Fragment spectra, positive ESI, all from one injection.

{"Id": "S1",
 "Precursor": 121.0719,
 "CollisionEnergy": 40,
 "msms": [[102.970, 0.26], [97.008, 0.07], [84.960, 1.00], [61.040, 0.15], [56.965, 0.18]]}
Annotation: Ion formula probably C2H9N4O2+. This spectrum alone may not be enough to confirm it. Much of the strong signal is not assigned to this ion. The spectrum may be mixed. Elutes at 316 s.

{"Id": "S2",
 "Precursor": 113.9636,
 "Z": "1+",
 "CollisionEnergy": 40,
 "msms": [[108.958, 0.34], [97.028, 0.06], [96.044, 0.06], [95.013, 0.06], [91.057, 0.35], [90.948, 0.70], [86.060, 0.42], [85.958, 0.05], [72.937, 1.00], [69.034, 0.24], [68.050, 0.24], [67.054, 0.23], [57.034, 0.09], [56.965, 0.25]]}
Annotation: Formula: undetermined. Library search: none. Elutes at 317 s.

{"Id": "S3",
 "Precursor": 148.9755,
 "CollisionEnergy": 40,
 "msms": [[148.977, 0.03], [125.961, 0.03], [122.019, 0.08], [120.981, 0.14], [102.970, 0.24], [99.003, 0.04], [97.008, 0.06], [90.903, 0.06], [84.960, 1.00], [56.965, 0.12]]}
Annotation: Likely inorganic or metal-containing ion. (p = 0.80). Elutes at 317 s.

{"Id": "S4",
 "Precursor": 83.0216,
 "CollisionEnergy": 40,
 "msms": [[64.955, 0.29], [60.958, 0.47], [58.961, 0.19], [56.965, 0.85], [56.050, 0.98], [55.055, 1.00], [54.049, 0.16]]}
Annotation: Ion formula probably CH4N2NaO+. Much of the strong signal is not assigned to this ion. Elutes at 318 s.

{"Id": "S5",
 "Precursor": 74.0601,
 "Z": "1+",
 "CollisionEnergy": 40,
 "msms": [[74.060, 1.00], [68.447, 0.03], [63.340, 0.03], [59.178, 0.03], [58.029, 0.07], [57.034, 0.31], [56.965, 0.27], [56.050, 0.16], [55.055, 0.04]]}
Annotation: Likely formula C3H7NO ([M+H]+, ion C3H8NO+). (p = 0.97). Elutes at 320 s.
Chance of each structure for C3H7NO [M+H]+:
- Aminoacetone, CC(=O)CN: 0.43
- Propanamide, CCC(N)=O: 0.04
- 3-Aminopropanal, NCCC=O: 0.03
- not listed: 0.50
Fragment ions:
- 56.050: C3H6N+ (H2O lost)
- 57.034: C3H5O+ (NH3 lost)
- 58.029: C2H4NO+ (CH4 lost)
- 74.060: C3H8NO+ precursor

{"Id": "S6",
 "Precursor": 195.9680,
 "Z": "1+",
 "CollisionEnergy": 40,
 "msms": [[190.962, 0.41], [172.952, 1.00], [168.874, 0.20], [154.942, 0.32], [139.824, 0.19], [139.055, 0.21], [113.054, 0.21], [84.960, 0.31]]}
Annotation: Likely inorganic or metal-containing ion. (p = 0.80). Elutes at 322 s.

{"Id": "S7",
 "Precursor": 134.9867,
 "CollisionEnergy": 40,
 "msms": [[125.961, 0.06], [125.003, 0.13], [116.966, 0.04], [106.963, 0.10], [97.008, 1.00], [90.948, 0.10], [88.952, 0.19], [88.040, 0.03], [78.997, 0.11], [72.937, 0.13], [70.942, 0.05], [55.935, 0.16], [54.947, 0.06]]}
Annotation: Likely inorganic or metal-containing ion. (p = 0.80). Elutes at 323 s.

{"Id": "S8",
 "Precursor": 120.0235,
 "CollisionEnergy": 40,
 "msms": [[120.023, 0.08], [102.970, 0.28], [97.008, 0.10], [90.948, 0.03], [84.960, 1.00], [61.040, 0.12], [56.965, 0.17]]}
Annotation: Likely inorganic or metal-containing ion. (p = 0.80). Elutes at 323 s.

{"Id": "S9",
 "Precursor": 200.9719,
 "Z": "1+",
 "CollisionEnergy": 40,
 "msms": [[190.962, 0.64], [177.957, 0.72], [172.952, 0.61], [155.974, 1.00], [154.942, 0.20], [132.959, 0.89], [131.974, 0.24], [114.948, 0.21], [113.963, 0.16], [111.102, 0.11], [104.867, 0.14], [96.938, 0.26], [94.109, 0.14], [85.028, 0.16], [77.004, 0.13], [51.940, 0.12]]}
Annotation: Likely inorganic or metal-containing ion. (p = 0.80). Elutes at 324 s.

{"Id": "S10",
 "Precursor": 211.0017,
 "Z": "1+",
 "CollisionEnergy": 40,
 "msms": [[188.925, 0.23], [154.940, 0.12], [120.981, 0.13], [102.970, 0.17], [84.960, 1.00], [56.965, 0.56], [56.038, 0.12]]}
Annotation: Likely inorganic or metal-containing ion. (p = 0.80) The spectrum may be mixed. Elutes at 324 s.

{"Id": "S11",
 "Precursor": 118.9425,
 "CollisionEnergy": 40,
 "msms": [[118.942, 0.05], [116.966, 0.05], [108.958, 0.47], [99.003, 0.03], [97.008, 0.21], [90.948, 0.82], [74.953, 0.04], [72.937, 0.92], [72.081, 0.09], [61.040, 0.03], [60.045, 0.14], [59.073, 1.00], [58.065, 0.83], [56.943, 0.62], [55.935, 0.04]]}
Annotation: Reads as iron adduct ion (FeCH3O3+). (p = 0.97). Elutes at 325 s.

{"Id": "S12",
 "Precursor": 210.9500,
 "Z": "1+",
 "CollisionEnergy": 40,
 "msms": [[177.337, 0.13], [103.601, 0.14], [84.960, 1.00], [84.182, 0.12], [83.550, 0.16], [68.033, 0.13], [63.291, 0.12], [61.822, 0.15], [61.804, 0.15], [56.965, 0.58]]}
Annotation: Likely inorganic or metal-containing ion. This scan alone may not settle the call. (p = 0.78) The spectrum may be mixed. Elutes at 326 s.

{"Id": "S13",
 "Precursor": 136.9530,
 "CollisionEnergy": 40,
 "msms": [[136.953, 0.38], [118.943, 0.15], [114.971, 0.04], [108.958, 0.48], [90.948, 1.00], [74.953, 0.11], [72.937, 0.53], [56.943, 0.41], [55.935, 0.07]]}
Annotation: Likely inorganic or metal-containing ion. (p = 0.80). Elutes at 326 s.

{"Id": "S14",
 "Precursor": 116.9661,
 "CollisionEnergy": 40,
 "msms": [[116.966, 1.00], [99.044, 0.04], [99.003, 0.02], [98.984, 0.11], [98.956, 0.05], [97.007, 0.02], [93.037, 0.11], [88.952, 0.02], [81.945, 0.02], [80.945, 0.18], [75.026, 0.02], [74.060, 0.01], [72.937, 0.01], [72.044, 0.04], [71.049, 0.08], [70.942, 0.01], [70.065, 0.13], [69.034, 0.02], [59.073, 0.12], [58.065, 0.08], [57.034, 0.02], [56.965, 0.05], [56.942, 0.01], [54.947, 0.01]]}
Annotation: Likely inorganic or metal-containing ion. (p = 0.80). Elutes at 326 s.

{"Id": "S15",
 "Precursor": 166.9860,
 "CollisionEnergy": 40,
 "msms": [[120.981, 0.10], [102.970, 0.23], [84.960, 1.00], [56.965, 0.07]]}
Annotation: Likely inorganic or metal-containing ion. (p = 0.80) The spectrum may be mixed. Elutes at 326 s.

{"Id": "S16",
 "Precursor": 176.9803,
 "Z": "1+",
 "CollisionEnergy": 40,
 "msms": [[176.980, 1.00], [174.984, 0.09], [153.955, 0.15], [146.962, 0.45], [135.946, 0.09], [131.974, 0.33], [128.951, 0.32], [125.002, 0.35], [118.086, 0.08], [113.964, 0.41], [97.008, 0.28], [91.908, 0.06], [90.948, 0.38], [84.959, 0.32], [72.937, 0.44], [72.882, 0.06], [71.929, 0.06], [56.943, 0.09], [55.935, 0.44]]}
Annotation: Likely inorganic or metal-containing ion. (p = 0.80) The spectrum may be mixed. Elutes at 327 s.

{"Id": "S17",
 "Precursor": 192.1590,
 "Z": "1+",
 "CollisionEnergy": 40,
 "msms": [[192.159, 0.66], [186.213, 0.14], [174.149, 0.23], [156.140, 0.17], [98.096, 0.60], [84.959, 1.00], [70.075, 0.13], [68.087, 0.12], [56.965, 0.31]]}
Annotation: The ion is C9H22NO3+. Much of the strong signal is not assigned to this ion. Elutes at 327 s.

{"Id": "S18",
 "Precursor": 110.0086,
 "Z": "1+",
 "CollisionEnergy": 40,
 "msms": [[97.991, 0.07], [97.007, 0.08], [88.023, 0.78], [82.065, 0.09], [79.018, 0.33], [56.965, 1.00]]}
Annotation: Formula: undetermined. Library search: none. Elutes at 328 s.

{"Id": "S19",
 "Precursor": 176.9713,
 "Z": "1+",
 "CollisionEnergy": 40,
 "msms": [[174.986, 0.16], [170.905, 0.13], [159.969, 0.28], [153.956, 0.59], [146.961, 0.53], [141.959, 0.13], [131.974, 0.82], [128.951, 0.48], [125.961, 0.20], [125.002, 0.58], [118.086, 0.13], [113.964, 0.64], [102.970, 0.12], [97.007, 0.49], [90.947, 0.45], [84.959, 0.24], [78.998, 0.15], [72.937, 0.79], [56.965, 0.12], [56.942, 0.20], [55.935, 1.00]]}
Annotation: Likely inorganic or metal-containing ion. (p = 0.80) The spectrum may be mixed. Elutes at 328 s.

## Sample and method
Sample origin: Canis lupus familiaris
Acquired on: Thermo Q Exactive Orbitrap
Material: serum
Sample: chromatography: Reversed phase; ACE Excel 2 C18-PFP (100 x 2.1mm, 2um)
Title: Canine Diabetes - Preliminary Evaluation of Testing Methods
